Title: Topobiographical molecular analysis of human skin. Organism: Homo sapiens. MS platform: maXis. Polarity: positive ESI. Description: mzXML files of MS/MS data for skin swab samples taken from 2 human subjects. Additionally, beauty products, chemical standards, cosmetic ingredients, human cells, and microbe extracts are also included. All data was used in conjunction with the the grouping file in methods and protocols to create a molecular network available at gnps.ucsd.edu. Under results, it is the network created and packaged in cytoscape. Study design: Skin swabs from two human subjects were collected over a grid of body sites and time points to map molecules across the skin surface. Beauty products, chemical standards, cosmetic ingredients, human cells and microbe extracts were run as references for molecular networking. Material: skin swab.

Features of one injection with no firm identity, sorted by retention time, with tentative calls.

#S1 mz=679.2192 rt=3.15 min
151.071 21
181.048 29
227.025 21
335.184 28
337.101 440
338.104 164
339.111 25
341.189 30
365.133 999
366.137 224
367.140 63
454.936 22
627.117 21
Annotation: Best ion formula, uncertain: C30H40NaO16+. This ion alone may not settle the call.

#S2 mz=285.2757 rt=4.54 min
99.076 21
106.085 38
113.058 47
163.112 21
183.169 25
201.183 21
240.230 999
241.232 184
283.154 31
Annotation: Best ion formula, uncertain: C18H37O2+. This scan alone may not settle the call.

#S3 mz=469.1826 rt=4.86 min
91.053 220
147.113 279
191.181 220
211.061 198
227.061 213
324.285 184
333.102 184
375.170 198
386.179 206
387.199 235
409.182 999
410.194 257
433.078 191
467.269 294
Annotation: Best ion formula, uncertain: C24H30NaO8+. This scan alone may not settle the call.

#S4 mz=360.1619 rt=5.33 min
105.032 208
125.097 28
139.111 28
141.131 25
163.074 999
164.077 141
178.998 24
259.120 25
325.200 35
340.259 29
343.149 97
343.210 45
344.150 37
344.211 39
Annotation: Likely formula C16H22O8 ([M+NH4]+, ion C16H26NO8+).
Assigned peaks: 105.032 C7H5O+ | 163.074 C10H11O2+

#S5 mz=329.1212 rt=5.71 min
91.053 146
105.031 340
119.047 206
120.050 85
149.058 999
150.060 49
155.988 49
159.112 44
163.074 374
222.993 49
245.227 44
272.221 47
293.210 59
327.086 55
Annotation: Likely formula C16H16N4O4 ([M+H]+, ion C16H17N4O4+). This scan alone may not settle the call.
Assigned peaks: 91.053 C7H7+ | 149.058 C9H9O2+ | 163.074 C10H11O2+

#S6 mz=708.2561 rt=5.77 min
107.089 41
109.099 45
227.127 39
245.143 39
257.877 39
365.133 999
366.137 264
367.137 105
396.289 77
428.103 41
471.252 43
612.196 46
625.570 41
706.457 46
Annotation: Best ion formula, uncertain: C32H44NaO16+. The selected precursor is its M+1 isotope peak.

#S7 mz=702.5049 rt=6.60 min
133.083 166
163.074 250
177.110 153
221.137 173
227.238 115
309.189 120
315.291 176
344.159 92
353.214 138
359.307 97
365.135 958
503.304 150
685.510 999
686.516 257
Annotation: Best ion formula, uncertain: C38H73NO8P+. This spectrum alone may not be enough to confirm it.
Assigned peaks: 163.074 C10H11O2+ | 227.238 C15H31O+

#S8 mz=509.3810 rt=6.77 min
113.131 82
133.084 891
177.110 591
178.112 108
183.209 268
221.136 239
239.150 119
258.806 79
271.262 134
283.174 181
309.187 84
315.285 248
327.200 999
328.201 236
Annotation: Best ion formula, uncertain: C30H53O6+. This scan alone may not settle the call.
Assigned peaks: 113.131 C8H17+ | 183.209 C13H27+ | 239.150 C10H23O6+ | 271.262 C17H35O2+ | 315.285 C19H39O3+

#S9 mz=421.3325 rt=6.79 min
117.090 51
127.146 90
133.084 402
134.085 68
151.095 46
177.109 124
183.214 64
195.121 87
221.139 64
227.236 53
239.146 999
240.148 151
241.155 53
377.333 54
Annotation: Best ion formula, uncertain: C26H45O4+. This scan alone may not settle the call. Some main peaks are unassigned, so the spectrum may be mixed.

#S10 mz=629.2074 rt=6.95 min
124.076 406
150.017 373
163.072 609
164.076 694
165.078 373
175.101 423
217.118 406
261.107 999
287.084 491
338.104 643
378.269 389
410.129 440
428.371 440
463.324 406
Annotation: Best ion formula, uncertain: C26H38NaO16+. This ion alone may not settle the call.

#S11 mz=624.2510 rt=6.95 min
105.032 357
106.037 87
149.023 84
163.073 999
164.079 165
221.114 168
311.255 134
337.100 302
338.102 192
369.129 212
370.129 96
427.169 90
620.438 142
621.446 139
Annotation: Best ion formula, uncertain: C26H42NO16+. This scan alone may not settle the call.
Assigned peaks: 105.032 C7H5O+ | 149.023 C8H5O3+ | 163.073 C10H11O2+ | 221.114 C13H17O3+ | 311.255 C19H35O3+ | 370.129 C13H24NO11+ | 427.169 C24H27O7+

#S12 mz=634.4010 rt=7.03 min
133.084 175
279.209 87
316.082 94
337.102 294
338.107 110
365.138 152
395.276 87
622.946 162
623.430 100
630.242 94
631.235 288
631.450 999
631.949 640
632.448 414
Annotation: Best ion formula, uncertain: C32H61NO9P+. This scan alone may not settle the call. Some main peaks are unassigned, so the spectrum may be mixed.

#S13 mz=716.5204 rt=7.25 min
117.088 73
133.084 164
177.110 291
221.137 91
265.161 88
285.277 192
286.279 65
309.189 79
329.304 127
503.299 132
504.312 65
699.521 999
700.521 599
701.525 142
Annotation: Best ion formula, uncertain: C35H74NO13+.

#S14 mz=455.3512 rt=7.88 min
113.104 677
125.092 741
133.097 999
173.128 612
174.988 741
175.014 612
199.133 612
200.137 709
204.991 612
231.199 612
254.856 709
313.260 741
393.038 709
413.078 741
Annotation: Best ion formula, uncertain: C30H47O3+. This ion alone may not settle the call.

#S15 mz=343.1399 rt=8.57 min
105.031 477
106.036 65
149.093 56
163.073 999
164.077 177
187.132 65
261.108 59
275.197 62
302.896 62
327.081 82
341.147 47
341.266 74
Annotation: Best ion formula, uncertain: C16H23O8+. This scan alone may not settle the call.
Assigned peaks: 163.073 C10H11O2+ | 187.132 C10H19O3+ | 261.108 C15H17O4+ (CH6O4 lost)
